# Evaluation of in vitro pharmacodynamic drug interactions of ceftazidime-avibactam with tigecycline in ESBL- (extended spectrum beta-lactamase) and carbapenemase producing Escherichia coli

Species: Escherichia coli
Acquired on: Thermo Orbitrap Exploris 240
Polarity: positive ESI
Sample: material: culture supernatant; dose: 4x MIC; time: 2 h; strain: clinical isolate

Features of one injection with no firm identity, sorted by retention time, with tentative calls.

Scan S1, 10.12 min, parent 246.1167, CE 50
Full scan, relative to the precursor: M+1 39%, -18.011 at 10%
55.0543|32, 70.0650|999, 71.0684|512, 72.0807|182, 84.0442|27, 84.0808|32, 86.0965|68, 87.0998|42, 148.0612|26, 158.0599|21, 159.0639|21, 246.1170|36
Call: Composition C10H17N2O5+; not identified further. The selected precursor is its M+1 isotope peak. (p = 0.94)

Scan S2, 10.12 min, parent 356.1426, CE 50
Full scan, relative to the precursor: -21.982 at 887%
70.0651|999 (C4H8N+), 84.0808|167 (C5H10N+), 86.0966|104 (C5H12N+), 110.0716|84 (C5H8N3+), 129.1023|101 (C6H13N2O+), 147.1134|64, 170.0436|55, 183.1496|191 (C10H19N2O+), 356.1460|117 (precursor)
Call: Best ion formula, uncertain: C13H23N3NaO7+. (p = 0.80)

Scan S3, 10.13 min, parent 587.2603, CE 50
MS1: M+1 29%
65.0592|31, 70.0650|999 (C4H8N+), 84.0447|49 (C4H6NO+), 84.0810|59 (C5H10N+), 112.0867|66 (C5H10N3+), 115.0870|39, 116.0704|31, 127.0868|100 (C6H11N2O+), 140.0816|44 (C6H10N3O+), 144.8914|33, 155.0816|47 (C7H11N2O2+), 158.0925|52 (C6H12N3O2+), 167.0828|44, 175.1195|65 (C6H15N4O2+), 195.0767|107, 213.1237|37, 215.1139|39, 255.1463|113, 270.1569|45, 312.1669|88 (C13H22N5O4+), 317.8113|27, 329.1922|57, 386.2174|153, 496.2419|80, 498.5053|34, 523.2618|794 (C22H35N8O7+), 587.2633|97 (precursor)
Call: Ion C23H39N8O8S+, likely [M+H]+ of C23H38N8O8S; structure open. (p = 0.80).
Candidates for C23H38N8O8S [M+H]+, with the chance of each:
CS(=O)CCC(NC(=O)C1CCC(=O)N1)C(=O)NCC(=O)N1CCCC1C(=O)NC(CCCNC(=N)N)C(=O)O (in silico), p=0.16
not listed, p=0.84

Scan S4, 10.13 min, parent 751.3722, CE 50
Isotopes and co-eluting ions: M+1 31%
84.0809|602 (C5H10N+), 127.0864|888 (C6H11N2O+), 129.1028|351 (C6H13N2O+), 130.0862|211 (C6H12NO2+), 141.1026|270 (C7H13N2O+), 147.1126|189 (C6H15N2O2+), 155.0460|142 (C6H7N2O3+), 155.0812|477 (C7H11N2O2+), 169.0979|121 (C8H13N2O2+), 209.9859|101, 226.0832|500 (C10H8N7+), 226.1190|174 (C10H16N3O3+), 226.1556|152 (C11H20N3O2+), 244.1662|453 (C11H22N3O3+), 250.9440|106, 272.2667|100, 283.1038|448 (C11H15N4O5+), 301.1857|846 (C11H23N7O3+•), 378.8806|100, 380.1581|394 (C17H18N9O2+), 451.1940|246 (C19H27N6O7+), 469.2761|168, 513.1625|118, 526.2983|177, 751.3719|999 (precursor)
Call: Ion C32H51N10O11+, likely [M+H]+ of C32H50N10O11; structure open. (p = 0.73)

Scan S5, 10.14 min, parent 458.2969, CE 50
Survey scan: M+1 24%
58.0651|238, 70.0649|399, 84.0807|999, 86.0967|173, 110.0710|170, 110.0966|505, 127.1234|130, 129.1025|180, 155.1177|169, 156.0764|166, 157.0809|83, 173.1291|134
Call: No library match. Tentative formulas, best first: C21H40N5O6+ 0.79. Top candidate: [M+H]+ of C21H39N5O6. Assuming C21H40N5O6+: peaks explained: 173.1291 C8H17N2O2+, 156.0764 C6H10N3O2+, 155.1177 C8H15N2O+, 129.1025 C6H13N2O+, 127.1234 C7H15N2+, 110.0966 C7H12N+, 110.0710 C5H8N3+, 86.0967 C5H12N+, 84.0807 C5H10N+, 70.0649 C4H8N+, 58.0651 C3H8N+.

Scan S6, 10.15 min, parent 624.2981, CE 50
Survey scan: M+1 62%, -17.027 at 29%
70.0650|999 (C4H8N+), 86.0602|255 (C4H8NO+), 114.0550|77 (C5H8NO2+), 127.0865|161 (C6H11N2O+), 143.0813|158 (C6H11N2O2+), 155.0808|94 (C7H11N2O2+), 171.0775|334, 187.1086|242 (C8H15N2O3+), 357.1785|135, 454.2291|347 (C20H32N5O7+)
Call: Ion C27H42N7O10+, likely [M+H]+ of C27H41N7O10; structure open. (p = 0.78)

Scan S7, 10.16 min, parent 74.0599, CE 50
41.4412|16, 49.2581|18, 55.1339|15, 55.8168|16, 56.0494|885 (C3H6N+), 56.3653|22, 57.0334|461 (C3H5O+), 74.0600|999 (precursor)
Call: Composition C3H8NO+; not identified further. Possibly formed in the source. (p = 1.00)

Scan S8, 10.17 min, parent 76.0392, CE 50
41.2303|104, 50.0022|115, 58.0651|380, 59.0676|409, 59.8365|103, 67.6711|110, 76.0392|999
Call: Best ion formula, uncertain: C2H6NO2+. Much of the strong signal is not assigned to this ion.

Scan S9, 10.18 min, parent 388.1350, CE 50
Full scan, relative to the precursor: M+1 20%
56.0494|75 (C3H6N+), 64.0146|53, 70.0651|268 (C4H8N+), 84.0443|999 (C4H6NO+), 86.0970|57 (C5H12N+), 94.1023|45, 102.0549|259 (C4H8NO2+), 130.0502|159 (C5H8NO3+), 148.0607|156 (C5H10NO4+), 167.0819|67 (C8H11N2O2+), 255.8977|47, 348.6561|51
Call: Best ion formula, uncertain: C15H22N3O9+. (p = 0.86).
Candidates, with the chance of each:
H-Glu-Glu-Glu-OH, NC(CCC(=O)O)C(=O)NC(CCC(=O)O)C(=O)NC(CCC(=O)O)C(=O)O as [M+H-H2O]+, p=0.30
O=C(O)CCC(NC(=O)C(CCC(=O)O)NC(=O)C1CCC(=O)N1)C(=O)O as [M+H]+ (in silico), p=0.06
not listed, p=0.64

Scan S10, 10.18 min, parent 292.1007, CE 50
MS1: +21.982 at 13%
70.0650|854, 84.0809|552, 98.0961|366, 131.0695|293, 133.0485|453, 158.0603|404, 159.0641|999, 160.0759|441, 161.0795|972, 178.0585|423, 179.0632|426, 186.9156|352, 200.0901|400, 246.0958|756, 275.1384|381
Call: Composition C14H15N2O5+; not identified further. The selected precursor is its M+1 isotope peak.

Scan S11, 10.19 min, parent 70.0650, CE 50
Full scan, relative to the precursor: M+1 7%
43.0540|10 (C3H7+), 68.0493|8, 70.0651|999 (precursor)
Call: Composition C4H8N+; not identified further. (p = 0.99)

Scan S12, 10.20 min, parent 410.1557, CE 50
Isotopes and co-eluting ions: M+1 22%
70.0287|178 (C3H4NO+), 74.0238|148 (C2H4NO2+), 84.0444|999 (C4H6NO+), 84.0811|88 (C5H10N+), 86.0966|287 (C5H12N+), 99.8884|78, 102.0548|619 (C4H8NO2+), 110.0715|115 (C5H8N3+), 120.0806|821 (C8H10N+), 121.0098|93, 138.0922|134 (C8H12NO+), 166.0867|175 (C9H12NO2+), 182.0448|179 (C8H8NO4+), 204.9652|75, 217.0826|348 (C8H13N2O5+), 266.1494|100 (C13H20N3O3+)
Call: Ion C18H24N3O8+, likely [M+H]+ of C18H23N3O8; structure open. (p = 0.99).
Candidates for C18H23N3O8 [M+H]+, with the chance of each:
Asp-Glu-Phe, NC(CC(=O)O)C(=O)NC(CCC(=O)O)C(=O)NC(Cc1ccccc1)C(=O)O, p=0.30
Glu-Asp-Phe, NC(CCC(=O)O)C(=O)NC(CC(=O)O)C(=O)NC(Cc1ccccc1)C(=O)O, p=0.11
not listed, p=0.59

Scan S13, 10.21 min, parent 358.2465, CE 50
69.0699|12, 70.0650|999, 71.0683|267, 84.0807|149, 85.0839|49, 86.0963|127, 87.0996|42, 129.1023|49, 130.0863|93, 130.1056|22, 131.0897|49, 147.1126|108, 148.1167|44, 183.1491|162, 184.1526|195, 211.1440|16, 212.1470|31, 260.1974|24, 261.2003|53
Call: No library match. Formula: undetermined. Small ions: 147.1126 C6H15N2O2+, 130.0863 C6H12NO2+, 86.0963 C5H12N+, 84.0807 C5H10N+, 70.0650 C4H8N+. Possible markers: 70.0650 (proline immonium). The spectrum may be mixed.

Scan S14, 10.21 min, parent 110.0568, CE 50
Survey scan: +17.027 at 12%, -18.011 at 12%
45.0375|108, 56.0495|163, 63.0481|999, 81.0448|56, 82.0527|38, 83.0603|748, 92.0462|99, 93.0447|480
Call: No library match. Formula: undetermined. Small ions: 81.0448 C4H5N2+, 56.0495 C3H6N+.

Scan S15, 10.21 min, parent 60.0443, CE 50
42.0337|206 (C2H4N+), 43.0178|233 (C2H3O+), 47.6251|13, 60.0443|999 (precursor)
Call: Composition C2H6NO+; not identified further. Possibly formed in the source. (p = 1.00)

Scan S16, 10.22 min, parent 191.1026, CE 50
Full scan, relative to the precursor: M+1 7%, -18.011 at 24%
44.0495|45 (C2H6N+), 56.0494|258 (C3H6N+), 57.0335|43 (C3H5O+), 58.0651|40, 74.0600|999 (C3H8NO+), 84.0444|58 (C4H6NO+), 90.0551|43 (C3H8NO2+), 97.9960|15, 145.0964|16, 154.0500|14
Call: Tentatively H-thr-ala-oh, CC(NC(=O)C(N)C(C)O)C(=O)O or a related isomer (C7H14N2O4, [M+H]+). (p = 0.65).
Candidates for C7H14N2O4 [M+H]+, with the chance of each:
H-thr-ala-oh, CC(NC(=O)C(N)C(C)O)C(=O)O, p=0.65
not listed, p=0.35
